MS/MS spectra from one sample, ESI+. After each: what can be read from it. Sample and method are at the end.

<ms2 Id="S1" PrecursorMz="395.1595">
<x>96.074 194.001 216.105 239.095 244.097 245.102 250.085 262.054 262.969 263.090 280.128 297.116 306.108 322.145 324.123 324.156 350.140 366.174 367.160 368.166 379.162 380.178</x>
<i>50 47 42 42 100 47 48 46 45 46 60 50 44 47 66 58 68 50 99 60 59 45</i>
<label>"" "" "C13H14NO2+" "" "C14H14NO3+" "" "C16H12NO2+" "" "" "C14H15O5+" "" "" "" "C20H20NO3+ loss of C2H3NO2" "C19H18NO4+ loss of C3H5NO" "" "C21H20NO4+ loss of CH3NO" "" "" "" "" ""</label>
</ms2>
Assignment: [M+H]+ of C22H22N2O5; best candidate, uncertain: CCc1c(C(=O)C(N)=O)c2c(OCC(=O)OC)cccc2n1Cc1ccccc1. Estimated probability 0.58. Retention 194 s.
Possible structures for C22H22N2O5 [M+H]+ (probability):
  CCc1c(C(=O)C(N)=O)c2c(OCC(=O)OC)cccc2n1Cc1ccccc1: 0.58
  CCc1c(C(=O)C(N)=O)c2c(OCC(=O)O)cc(C)cc2n1Cc1ccccc1: 0.05
  other: 0.37

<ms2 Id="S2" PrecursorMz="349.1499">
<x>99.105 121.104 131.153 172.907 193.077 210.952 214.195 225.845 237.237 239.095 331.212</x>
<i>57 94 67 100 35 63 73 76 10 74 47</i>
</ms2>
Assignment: Composition C16H21N4O5+; not identified further. This scan alone may not settle the call. Retention 194 s.

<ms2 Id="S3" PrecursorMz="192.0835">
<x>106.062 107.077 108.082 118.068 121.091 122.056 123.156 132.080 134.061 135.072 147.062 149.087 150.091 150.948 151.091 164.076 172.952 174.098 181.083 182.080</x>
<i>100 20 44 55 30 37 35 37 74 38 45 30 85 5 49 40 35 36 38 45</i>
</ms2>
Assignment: Precursor loses CH3NO to 147.062. By mass alone: 108.082 C7H10N+. Retention 197 s.

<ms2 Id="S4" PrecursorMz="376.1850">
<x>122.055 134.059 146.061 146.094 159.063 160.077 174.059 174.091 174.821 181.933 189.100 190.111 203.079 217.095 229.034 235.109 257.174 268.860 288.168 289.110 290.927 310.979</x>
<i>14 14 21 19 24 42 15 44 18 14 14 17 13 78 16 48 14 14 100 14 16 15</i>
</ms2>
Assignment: Formula candidates: C19H26N3O5+ (76% of fragment height). Retention 243 s.

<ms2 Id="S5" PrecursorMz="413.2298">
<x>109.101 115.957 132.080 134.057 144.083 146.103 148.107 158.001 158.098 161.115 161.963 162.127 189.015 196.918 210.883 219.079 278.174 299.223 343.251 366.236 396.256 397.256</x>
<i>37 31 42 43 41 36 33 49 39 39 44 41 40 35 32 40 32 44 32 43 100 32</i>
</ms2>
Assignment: By mass alone: 148.107 C5H14N3O2+. Retention 260 s.

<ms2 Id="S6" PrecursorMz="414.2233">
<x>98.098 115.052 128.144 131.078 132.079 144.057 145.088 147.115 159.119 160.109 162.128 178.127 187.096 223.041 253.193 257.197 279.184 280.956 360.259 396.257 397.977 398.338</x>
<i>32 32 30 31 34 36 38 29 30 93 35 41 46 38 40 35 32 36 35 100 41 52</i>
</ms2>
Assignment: By mass alone: 128.144 C8H18N+, 98.098 C6H12N+. Retention 261 s.

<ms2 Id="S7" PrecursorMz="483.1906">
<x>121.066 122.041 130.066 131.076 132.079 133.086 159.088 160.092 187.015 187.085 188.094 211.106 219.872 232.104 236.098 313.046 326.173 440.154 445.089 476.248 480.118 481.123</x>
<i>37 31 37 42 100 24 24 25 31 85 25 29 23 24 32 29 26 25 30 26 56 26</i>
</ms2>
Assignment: Precursor loses C12H20O10 to 159.088. Retention 263 s.

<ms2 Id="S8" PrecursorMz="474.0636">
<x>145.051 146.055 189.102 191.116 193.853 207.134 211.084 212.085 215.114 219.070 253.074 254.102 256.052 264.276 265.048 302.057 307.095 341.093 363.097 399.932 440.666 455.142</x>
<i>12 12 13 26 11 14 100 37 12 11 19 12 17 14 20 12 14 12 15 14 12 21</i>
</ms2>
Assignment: Formula candidates: C17H20N3O9S2+ (82% of fragment height). Retention 269 s.

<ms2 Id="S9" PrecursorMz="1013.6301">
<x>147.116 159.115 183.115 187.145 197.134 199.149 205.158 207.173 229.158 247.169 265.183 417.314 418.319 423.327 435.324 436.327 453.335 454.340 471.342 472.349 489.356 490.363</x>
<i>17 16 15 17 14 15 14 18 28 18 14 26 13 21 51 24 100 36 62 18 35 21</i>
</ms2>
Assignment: No confident match or formula. Retention 279 s.

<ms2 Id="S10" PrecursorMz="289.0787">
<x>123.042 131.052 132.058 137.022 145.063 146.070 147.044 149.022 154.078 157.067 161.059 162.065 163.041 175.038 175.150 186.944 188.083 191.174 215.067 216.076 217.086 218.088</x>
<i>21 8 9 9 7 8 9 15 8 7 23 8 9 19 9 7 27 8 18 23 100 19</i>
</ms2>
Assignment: No annotation. Retention 287 s.

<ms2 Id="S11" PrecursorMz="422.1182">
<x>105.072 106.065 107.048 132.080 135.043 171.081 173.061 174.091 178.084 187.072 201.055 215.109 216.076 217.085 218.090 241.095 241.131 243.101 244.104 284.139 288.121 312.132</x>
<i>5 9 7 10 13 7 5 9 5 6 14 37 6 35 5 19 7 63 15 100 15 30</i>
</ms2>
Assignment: Formula candidates: C18H20N3O9+ (100% of fragment height). Retention 302 s.

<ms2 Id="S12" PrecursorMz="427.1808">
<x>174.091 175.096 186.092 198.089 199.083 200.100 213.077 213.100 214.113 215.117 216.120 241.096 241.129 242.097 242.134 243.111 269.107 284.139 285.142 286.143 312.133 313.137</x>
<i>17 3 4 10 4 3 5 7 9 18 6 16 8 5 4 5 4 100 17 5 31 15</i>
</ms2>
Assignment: Formula candidates: C22H27N4O3S+ (100% of fragment height). Retention 308 s.

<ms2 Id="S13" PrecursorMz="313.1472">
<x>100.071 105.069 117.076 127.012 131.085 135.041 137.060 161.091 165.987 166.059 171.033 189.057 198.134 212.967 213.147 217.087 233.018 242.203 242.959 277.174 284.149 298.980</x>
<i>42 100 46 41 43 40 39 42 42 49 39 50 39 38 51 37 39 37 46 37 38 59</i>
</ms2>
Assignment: Precursor loses HCl to 277.174. By mass alone: 161.091 C6H13N2O3+. Retention 314 s.

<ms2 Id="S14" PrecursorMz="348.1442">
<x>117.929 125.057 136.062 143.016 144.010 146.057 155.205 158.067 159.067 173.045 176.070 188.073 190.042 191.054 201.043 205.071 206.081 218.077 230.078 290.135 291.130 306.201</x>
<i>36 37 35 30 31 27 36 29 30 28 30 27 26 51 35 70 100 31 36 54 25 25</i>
<label>"" "" "C4H10NO4+" "" "" "" "" "" "C7H11O4+" "C7H9O5+" "C10H10NO2+" "C11H10NO2+" "" "C7H11O6+" "" "C8H13O6+" "C11H12NO3+" "" "" "" "" ""</label>
</ms2>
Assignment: Ion formula probably C18H22NO6+. Estimated probability 0.58. Retention 316 s.

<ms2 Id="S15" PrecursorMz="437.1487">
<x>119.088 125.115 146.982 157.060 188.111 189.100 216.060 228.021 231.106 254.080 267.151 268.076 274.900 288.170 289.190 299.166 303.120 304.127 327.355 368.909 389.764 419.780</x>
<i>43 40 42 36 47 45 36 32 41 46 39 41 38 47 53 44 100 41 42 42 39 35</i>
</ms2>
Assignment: Ion formula probably C25H22N2NaO4+. This ion alone may not settle the call. Retention 322 s.

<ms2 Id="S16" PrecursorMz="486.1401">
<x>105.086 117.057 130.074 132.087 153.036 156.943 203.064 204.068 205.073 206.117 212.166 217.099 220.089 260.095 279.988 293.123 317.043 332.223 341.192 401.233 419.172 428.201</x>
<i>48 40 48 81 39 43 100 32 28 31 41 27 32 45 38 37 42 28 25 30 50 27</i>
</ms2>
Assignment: Not annotated. Retention 337 s.

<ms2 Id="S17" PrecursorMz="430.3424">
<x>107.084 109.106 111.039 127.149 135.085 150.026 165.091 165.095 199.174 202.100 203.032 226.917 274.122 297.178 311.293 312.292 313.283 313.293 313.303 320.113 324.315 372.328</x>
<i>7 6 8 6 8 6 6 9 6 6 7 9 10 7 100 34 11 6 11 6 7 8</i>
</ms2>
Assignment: By mass alone: 127.149 C9H19+. Formula candidates: C26H44N3O2+ (53% of fragment height). Retention 378 s.

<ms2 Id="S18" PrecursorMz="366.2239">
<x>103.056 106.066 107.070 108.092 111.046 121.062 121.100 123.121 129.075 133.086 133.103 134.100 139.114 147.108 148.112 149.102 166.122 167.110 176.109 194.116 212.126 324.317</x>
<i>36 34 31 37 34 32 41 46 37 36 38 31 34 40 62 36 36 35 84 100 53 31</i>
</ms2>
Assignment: By mass alone: 139.114 C9H15O+, 107.070 C4H11O3+. Retention 408 s.

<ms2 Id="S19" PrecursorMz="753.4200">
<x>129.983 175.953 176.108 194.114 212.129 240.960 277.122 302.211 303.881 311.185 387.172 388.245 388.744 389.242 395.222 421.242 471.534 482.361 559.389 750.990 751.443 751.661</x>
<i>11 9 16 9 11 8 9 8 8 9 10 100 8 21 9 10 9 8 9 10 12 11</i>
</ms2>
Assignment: No annotation. Retention 408 s.

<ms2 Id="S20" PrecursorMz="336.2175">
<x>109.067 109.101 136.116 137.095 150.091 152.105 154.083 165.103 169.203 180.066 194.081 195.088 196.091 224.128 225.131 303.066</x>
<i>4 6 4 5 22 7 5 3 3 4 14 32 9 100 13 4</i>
<label>"" "C8H13+" "" "C9H13O+" "C9H12NO+" "" "" "" "" "C9H10NO3+" "C10H12NO3+" "" "" "C12H18NO3+" "" ""</label>
</ms2>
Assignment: Ion formula probably C19H30NO4+. Estimated probability 0.53. Retention 427 s.

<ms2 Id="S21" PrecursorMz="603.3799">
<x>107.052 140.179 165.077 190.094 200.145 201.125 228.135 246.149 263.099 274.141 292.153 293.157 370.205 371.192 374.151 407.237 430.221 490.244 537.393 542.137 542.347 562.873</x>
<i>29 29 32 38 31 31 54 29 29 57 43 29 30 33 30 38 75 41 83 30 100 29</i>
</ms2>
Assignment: Unknown. Retention 443 s.

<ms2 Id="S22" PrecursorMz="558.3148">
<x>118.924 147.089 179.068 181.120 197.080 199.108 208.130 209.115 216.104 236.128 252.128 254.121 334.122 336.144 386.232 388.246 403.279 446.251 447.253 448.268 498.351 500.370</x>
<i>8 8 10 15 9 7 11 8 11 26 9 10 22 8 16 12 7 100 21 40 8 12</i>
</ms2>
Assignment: Formula candidates: C26H50NNaO8P+ (88% of fragment height). Retention 479 s.

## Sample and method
Instrument: maXis
Method: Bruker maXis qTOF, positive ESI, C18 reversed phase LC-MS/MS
Run type: standard
Material: natural product library compound MLS000736497
Dataset: NIH Natural Products Library
MassIVE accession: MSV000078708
